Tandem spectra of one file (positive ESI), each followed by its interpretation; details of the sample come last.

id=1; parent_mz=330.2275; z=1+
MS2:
81.0705 (I=999) = C6H9+
162.0762 (I=625) = C6H12NO4+
137.1326 (I=491) = C10H17+
95.0861 (I=376) = C7H11+
116.0710 (I=174) = C5H10NO2+
130.0502 (I=148) = C5H8NO3+
295.1177 (I=114)
298.2026 (I=92) = C16H28NO4+
295.1539 (I=86)
84.0448 (I=77) = C4H6NO+
313.1280 (I=77)
277.1429 (I=71)
267.1216 (I=70)
249.1128 (I=68)
79.0546 (I=64) = C6H7+
235.0966 (I=49)
281.1024 (I=43)
253.1071 (I=43)
277.1088 (I=40)
109.1015 (I=38)
145.0494 (I=37)
88.0762 (I=34)
221.1174 (I=33)
263.0910 (I=32)
Ion C17H32NO5+, likely [M+H]+ of C17H31NO5; structure open. It comes off at 394 s.

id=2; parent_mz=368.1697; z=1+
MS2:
333.1699 (I=999)
315.1590 (I=590)
351.1811 (I=509)
351.1436 (I=420) = C18H23O7+
262.1440 (I=367) = C15H20NO3+
333.1330 (I=354)
322.1661 (I=312) = C17H24NO5+
287.1644 (I=310)
95.0861 (I=294) = C7H11+
248.1282 (I=235) = C14H18NO3+
305.1744 (I=226)
305.1384 (I=209) = C17H21O5+
287.1279 (I=203) = C17H19O4+
145.1014 (I=201)
231.1018 (I=167) = C14H15O3+
205.1225 (I=162) = C13H17O2+
368.1722 (I=154) = C18H26NO7+ (precursor)
159.1174 (I=145) = C12H15+
157.1010 (I=143) = C12H13+
185.0968 (I=138) = C13H13O+
245.1536 (I=138) = C16H21O2+
280.1556 (I=130) = C15H22NO4+
202.1231 (I=117) = C13H16NO+
185.1325 (I=115) = C14H17+
255.1379 (I=113) = C17H19O2+
319.1548 (I=112)
273.1495 (I=111) = C17H21O3+
259.1705 (I=108) = C17H23O2+
The ion is C18H26NO7+. It comes off at 466 s.

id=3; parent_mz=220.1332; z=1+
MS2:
220.1332 (I=999) = C13H18NO2+ (precursor)
174.1278 (I=108) = C12H16N+
202.1228 (I=97) = C13H16NO+
203.0896 (I=76)
188.1068 (I=73) = C12H14NO+
95.0862 (I=66) = C7H11+
80.0500 (I=64) = C5H6N+
146.0962 (I=61) = C10H12N+
161.0792 (I=57)
160.0757 (I=44) = C10H10NO+
90.0556 (I=41) = C3H8NO2+
159.1034 (I=40)
115.0754 (I=38) = C6H11O2+
160.1119 (I=35) = C11H14N+
143.0699 (I=35)
127.0756 (I=32) = C7H11O2+
78.0218 (I=31)
93.0705 (I=30) = C7H9+
192.1017 (I=28) = C11H14NO2+
185.1172 (I=28)
206.0458 (I=25)
157.1015 (I=24) = C12H13+
105.0704 (I=23) = C8H9+
133.8817 (I=23)
131.0863 (I=23) = C10H11+
192.1383 (I=23) = C12H18NO+
121.1005 (I=22)
125.0601 (I=22) = C7H9O2+
Ion C13H18NO2+, likely [M+H]+ of C13H17NO2; structure open. It comes off at 273 s.
Possible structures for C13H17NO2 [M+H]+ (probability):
- Pethidinic acid, CN1CCC(C(=O)O)(c2ccccc2)CC1: 18%
- not listed: 82%

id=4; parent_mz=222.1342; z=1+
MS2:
222.1342 (I=999) = C9H20NO5+ (precursor)
119.0705 (I=323) = C5H11O3+
101.0601 (I=283) = C5H9O2+
87.0446 (I=172) = C4H7O2+
116.9862 (I=97)
98.9758 (I=89)
134.9965 (I=81)
158.0124 (I=49)
207.1111 (I=28)
140.0015 (I=27)
178.0849 (I=25)
194.1174 (I=24)
195.0873 (I=24)
204.1020 (I=24)
180.1374 (I=14)
205.1060 (I=14)
173.0805 (I=13)
190.0858 (I=12)
181.1229 (I=12)
152.0161 (I=12)
190.1078 (I=12)
176.1066 (I=12)
204.1378 (I=12)
162.0548 (I=10)
155.0695 (I=10)
Ion formula probably C9H20NO5+. The call may need more than this one scan. It comes off at 313 s.
Possible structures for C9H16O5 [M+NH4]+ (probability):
- 3-(3-hydroxybutanoyloxy)pentanoic acid, CCC(CC(=O)O)OC(=O)CC(C)O: 7%
- 3-(3-hydroxypentanoyloxy)butanoic acid, CCC(O)CC(=O)OC(C)CC(=O)O: 3%
- not listed: 90%

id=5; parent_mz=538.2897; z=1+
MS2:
146.9818 (I=999) = C2H5NaO4P+
479.2169 (I=928) = C23H37NaO7P+
538.2900 (I=421) = C26H46NNaO7P+ (precursor)
86.0971 (I=410) = C5H12N+
104.1075 (I=313) = C5H14NO+
355.2237 (I=180)
333.2415 (I=138) = C19H34NaO3+
93.0704 (I=92) = C7H9+
91.0547 (I=91) = C7H7+
184.0740 (I=86)
95.0861 (I=83) = C7H11+
119.0858 (I=80) = C9H11+
79.0549 (I=75) = C6H7+
107.0860 (I=74) = C8H11+
81.0705 (I=68) = C6H9+
121.1014 (I=65)
105.1108 (I=62)
133.1015 (I=58)
161.1325 (I=53) = C12H17+
147.1173 (I=49) = C11H15+
105.0703 (I=45) = C8H9+
135.1171 (I=41) = C10H15+
132.1017 (I=41) = C6H14NO2+
159.1169 (I=39)
311.8257 (I=38)
131.0856 (I=33)
77.9574 (I=30)
311.8550 (I=30)
Ion C26H46NNaO7P+, likely [M+Na]+ of C26H46NO7P; structure open. Class: Glycerophospholipids. It comes off at 673 s.

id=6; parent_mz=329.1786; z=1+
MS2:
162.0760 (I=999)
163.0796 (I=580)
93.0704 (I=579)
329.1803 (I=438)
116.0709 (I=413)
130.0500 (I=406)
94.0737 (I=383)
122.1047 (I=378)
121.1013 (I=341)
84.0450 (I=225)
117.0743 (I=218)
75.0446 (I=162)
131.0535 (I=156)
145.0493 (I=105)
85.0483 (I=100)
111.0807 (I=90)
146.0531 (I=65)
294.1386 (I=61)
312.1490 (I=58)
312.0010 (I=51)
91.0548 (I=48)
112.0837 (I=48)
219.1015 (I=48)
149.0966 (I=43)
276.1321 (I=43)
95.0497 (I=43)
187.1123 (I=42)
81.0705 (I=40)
Low-mass fragments fit 130.0500 C5H8NO3+, 116.0709 C5H10NO2+, 111.0807 C7H11O+, 93.0704 C7H9+, 84.0450 C4H6NO+, 75.0446 C3H7O2+. Formula: undetermined. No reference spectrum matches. It comes off at 335 s.

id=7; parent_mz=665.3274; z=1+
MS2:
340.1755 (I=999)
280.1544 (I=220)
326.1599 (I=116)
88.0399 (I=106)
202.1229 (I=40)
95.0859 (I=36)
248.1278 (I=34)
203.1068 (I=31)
Low-mass fragments fit 88.0399 C3H6NO2+. Ranked ion formulas (unconfirmed): C33H49N2O12+, score 0.21. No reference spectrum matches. It comes off at 330 s.

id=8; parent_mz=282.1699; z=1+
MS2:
282.1704 (I=999) = C15H24NO4+ (precursor)
265.1430 (I=118)
170.1175 (I=108) = C9H16NO2+
264.1234 (I=85)
264.1601 (I=66) = C15H22NO3+
264.0869 (I=65)
203.1071 (I=63) = C13H15O2+
147.1172 (I=60) = C11H15+
121.1016 (I=56)
159.1171 (I=56) = C12H15+
93.0704 (I=56) = C7H9+
168.1022 (I=55) = C9H14NO2+
232.1343 (I=54) = C14H18NO2+
161.0953 (I=53)
247.1334 (I=50) = C15H19O3+
236.1647 (I=49) = C14H22NO2+
250.1436 (I=49) = C14H20NO3+
119.0859 (I=43) = C9H11+
78.0066 (I=42)
149.0959 (I=41) = C10H13O+
219.1386 (I=41) = C14H19O2+
134.0968 (I=40) = C9H12N+
123.0809 (I=40) = C8H11O+
235.1323 (I=39)
175.1119 (I=39) = C12H15O+
187.1111 (I=39)
94.0659 (I=39) = C6H8N+
208.0619 (I=36)
The ion is C15H24NO4+. It comes off at 306 s.

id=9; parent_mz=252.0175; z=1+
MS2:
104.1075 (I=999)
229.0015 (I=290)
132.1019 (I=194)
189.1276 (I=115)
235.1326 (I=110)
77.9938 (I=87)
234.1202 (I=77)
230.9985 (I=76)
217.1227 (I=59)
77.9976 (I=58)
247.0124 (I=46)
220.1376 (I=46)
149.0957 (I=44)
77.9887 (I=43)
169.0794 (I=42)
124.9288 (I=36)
Formula: undetermined. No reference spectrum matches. It comes off at 585 s.

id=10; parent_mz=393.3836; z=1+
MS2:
393.3843 (I=999) = C25H49N2O+ (precursor)
81.0705 (I=365) = C6H9+
157.1699 (I=174) = C9H21N2+
140.1432 (I=157) = C9H18N+
95.0861 (I=156) = C7H11+
149.1329 (I=117) = C11H17+
107.0862 (I=110) = C8H11+
109.1017 (I=108) = C8H13+
322.3109 (I=103) = C21H40NO+
137.1328 (I=91) = C10H17+
121.1016 (I=85)
375.1796 (I=69)
93.0705 (I=67) = C7H9+
315.1598 (I=63)
329.1745 (I=62)
312.0171 (I=61)
376.1806 (I=59)
343.1532 (I=56)
109.0654 (I=55) = C7H9O+
185.0963 (I=54)
333.1708 (I=53)
119.0859 (I=50) = C9H11+
255.1392 (I=50)
312.0460 (I=50)
361.1660 (I=46)
78.0019 (I=46)
215.1077 (I=45)
325.1434 (I=45)
Ion C25H49N2O+, likely [M+H]+ of C25H48N2O; structure open. It comes off at 495 s.

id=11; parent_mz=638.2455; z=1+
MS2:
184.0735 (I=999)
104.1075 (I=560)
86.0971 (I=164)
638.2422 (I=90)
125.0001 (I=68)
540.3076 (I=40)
Low-mass fragments fit 104.1075 C5H14NO+, 86.0971 C5H12N+. Formula: undetermined. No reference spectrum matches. It comes off at 636 s.

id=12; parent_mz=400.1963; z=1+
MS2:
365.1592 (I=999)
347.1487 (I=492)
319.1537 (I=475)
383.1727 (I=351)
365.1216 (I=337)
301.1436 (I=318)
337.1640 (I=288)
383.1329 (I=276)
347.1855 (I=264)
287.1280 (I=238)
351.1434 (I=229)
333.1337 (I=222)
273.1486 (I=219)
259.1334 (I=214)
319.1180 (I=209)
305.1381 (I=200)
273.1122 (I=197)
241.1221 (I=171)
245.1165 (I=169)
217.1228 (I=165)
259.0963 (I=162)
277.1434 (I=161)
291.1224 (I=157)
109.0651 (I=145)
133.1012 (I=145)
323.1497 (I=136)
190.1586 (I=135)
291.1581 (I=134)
Ion C19H30NO8+, likely [M+NH4]+ of C19H26O8; structure open. It comes off at 431 s.

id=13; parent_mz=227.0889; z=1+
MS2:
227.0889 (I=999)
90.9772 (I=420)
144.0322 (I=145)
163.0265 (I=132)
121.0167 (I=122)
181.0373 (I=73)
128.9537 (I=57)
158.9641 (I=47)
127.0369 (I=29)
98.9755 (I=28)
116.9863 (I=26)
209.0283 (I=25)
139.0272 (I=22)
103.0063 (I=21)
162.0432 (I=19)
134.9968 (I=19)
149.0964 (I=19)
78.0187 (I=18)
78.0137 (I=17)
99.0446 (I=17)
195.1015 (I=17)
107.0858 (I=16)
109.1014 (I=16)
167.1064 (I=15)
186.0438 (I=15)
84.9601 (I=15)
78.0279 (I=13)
The ion is C9H16NaO5+. This ion alone may not settle the call. It comes off at 52 s.

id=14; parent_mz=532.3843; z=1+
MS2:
89.0603 (I=999)
133.0861 (I=748)
515.3579 (I=493) = C28H51O8+
277.2164 (I=487) = C18H29O2+
121.0651 (I=473) = C8H9O+
403.2331 (I=404) = C20H35O8+
165.0910 (I=355) = C10H13O2+
233.1899 (I=313) = C16H25O+
177.1125 (I=198)
209.1172 (I=166) = C12H17O3+
147.0805 (I=164) = C10H11O+
321.2430 (I=119)
87.0445 (I=112) = C4H7O2+
315.1811 (I=63) = C16H27O6+
149.0964 (I=56) = C10H13O+
191.1065 (I=50) = C12H15O2+
359.2051 (I=45)
93.0703 (I=40)
135.0806 (I=39)
311.7370 (I=34)
167.1064 (I=34)
91.0548 (I=33)
145.1017 (I=33)
123.0812 (I=32)
121.1014 (I=32)
163.1116 (I=31)
311.7661 (I=31)
109.0653 (I=30)
[M+NH4]+ of C28H50O8, probably CC(C)(C)CC(C)(C)c1ccc(OCCOCCOCCOCCOCCOCCOCCO)cc1. Class: Benzene and substituted derivatives. It comes off at 735 s.
Possible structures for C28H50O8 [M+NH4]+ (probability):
- CC(C)(C)CC(C)(C)c1ccc(OCCOCCOCCOCCOCCOCCOCCO)cc1: 78%
- not listed: 22%

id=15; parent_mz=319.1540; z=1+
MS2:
319.1550 (I=999) = C18H23O5+ (precursor)
301.1454 (I=353)
273.1500 (I=259) = C17H21O3+
213.1287 (I=250) = C15H17O+
301.1817 (I=234)
157.1020 (I=220) = C12H13+
171.1174 (I=199) = C13H15+
185.1329 (I=161) = C14H17+
199.1124 (I=156) = C14H15O+
255.1388 (I=151) = C17H19O2+
227.1436 (I=151) = C16H19O+
109.0655 (I=149) = C7H9O+
135.0808 (I=147) = C9H11O+
311.9730 (I=145)
227.1072 (I=143) = C15H15O2+
121.1017 (I=140)
301.1111 (I=138)
231.1380 (I=137) = C15H19O2+
145.1020 (I=131)
81.0707 (I=130) = C6H9+
259.1343 (I=130) = C16H19O3+
147.0805 (I=128) = C10H11O+
151.0759 (I=125) = C9H11O2+
241.1228 (I=124) = C16H17O2+
203.1070 (I=123) = C13H15O2+
143.0864 (I=121) = C11H11+
189.0914 (I=118) = C12H13O2+
197.1329 (I=117) = C15H17+
Ion C18H23O5+, likely [M+H]+ of C18H22O5; structure open. It comes off at 457 s.
Possible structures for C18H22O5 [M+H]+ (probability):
- Laurycolactone A, CC1=CC(=O)C2(C)C1CC(=O)C1(C)C3C(=O)OC(C3C)C(O)C21: 33%
- not listed: 67%

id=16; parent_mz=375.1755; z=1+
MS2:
188.0919 (I=999) = C8H14NO4+
170.0813 (I=482) = C8H12NO3+
152.0706 (I=191) = C8H10NO2+
124.0760 (I=91) = C7H10NO+
110.0604 (I=44) = C6H8NO+
Ion formula probably C16H27N2O8+. It comes off at 74 s.

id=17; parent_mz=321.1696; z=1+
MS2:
321.1697 (I=999) = C18H25O5+ (precursor)
303.1589 (I=561) = C18H23O4+
261.1479 (I=321)
285.1477 (I=262)
257.1536 (I=251) = C17H21O2+
275.1634 (I=250)
119.0858 (I=212) = C9H11+
139.0753 (I=209) = C8H11O2+
145.1014 (I=207)
243.1381 (I=200) = C16H19O2+
159.1171 (I=196) = C12H15+
161.0965 (I=178) = C11H13O+
95.0860 (I=169) = C7H11+
111.0808 (I=167) = C7H11O+
133.1014 (I=166)
123.0810 (I=163) = C8H11O+
173.0967 (I=158) = C12H13O+
201.1272 (I=157) = C14H17O+
81.0705 (I=150) = C6H9+
215.1075 (I=147) = C14H15O2+
157.1007 (I=144) = C12H13+
107.0860 (I=144) = C8H11+
149.0959 (I=143) = C10H13O+
109.0651 (I=140) = C7H9O+
175.1120 (I=139) = C12H15O+
303.1235 (I=136)
233.1168 (I=135)
105.0702 (I=133) = C8H9+
Ion C18H25O5+, likely [M+H]+ of C18H24O5; structure open. It comes off at 515 s.

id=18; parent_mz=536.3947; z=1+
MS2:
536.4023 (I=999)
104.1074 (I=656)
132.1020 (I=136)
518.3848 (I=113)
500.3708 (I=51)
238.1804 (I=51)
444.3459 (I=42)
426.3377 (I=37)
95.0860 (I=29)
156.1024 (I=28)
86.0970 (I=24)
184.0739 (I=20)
Likely siloxane background ion. This scan alone may not settle the call. It comes off at 682 s.

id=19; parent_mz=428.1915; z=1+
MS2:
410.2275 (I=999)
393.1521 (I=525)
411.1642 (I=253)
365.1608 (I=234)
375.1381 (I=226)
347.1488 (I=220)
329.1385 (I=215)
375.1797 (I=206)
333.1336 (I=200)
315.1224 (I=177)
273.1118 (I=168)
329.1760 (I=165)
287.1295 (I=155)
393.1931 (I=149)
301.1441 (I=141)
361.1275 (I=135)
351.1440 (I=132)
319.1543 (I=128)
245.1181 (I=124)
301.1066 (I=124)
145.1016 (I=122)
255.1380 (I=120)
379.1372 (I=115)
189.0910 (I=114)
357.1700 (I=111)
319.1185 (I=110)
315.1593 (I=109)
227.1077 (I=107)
Ion C20H30NO9+, likely [M+NH4]+ of C20H26O9; structure open. It comes off at 438 s.

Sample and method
Source given for the study: environmental samples
Acquired on: Q Exactive
Preparation in this study: Solid-phase extracted (PPL) seawater DOM; native spray infusion with or without metal mix (Fe) addition; Q Exactive.
Setting: California Current Ecosystem surface seawater
Material: surface seawater DOM (PPL extract)
Treatment: no metal added
Method: native electrospray, Q Exactive
Study: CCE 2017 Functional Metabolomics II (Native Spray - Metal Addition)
Tags: DOM, Native ESI, Functional Metabolomics
MassIVE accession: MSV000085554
